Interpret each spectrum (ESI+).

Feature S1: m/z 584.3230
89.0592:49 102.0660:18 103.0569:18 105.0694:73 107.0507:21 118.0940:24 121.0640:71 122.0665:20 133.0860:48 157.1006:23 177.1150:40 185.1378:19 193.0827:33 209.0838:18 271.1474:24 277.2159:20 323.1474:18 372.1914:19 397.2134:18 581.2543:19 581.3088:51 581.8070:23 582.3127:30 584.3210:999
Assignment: Low-mass fragments fit 157.1006 C12H13+, 105.0694 C8H9+, 89.0592 C4H9O2+. No confident formula. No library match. It comes off at 358 s.

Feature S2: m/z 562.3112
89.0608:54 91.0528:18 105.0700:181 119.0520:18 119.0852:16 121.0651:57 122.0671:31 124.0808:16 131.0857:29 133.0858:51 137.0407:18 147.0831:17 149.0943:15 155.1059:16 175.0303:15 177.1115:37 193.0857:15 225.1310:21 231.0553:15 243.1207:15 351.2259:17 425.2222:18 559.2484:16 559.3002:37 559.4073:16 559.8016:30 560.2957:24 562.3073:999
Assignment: Low-mass fragments fit 131.0857 C10H11+, 121.0651 C8H9O+, 119.0852 C9H11+, 105.0700 C8H9+. No confident formula. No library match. It comes off at 358 s.

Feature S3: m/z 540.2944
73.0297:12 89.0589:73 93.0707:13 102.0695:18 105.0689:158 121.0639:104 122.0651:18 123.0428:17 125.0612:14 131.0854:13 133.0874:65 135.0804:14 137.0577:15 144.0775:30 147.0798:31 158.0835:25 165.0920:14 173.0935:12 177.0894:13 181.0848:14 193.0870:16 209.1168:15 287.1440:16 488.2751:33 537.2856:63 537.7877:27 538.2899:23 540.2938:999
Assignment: Low-mass fragments fit 131.0854 C10H11+, 93.0707 C7H9+, 89.0589 C4H9O2+. No confident formula. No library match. It comes off at 357 s.

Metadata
Sample origin: Ceratotherium simum simum
MS platform: maXis
Preparation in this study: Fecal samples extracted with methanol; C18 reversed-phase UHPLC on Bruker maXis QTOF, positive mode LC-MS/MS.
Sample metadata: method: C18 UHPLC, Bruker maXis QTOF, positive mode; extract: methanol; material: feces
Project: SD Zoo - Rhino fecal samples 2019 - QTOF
Keywords: rhino, transition, fecal metabolome
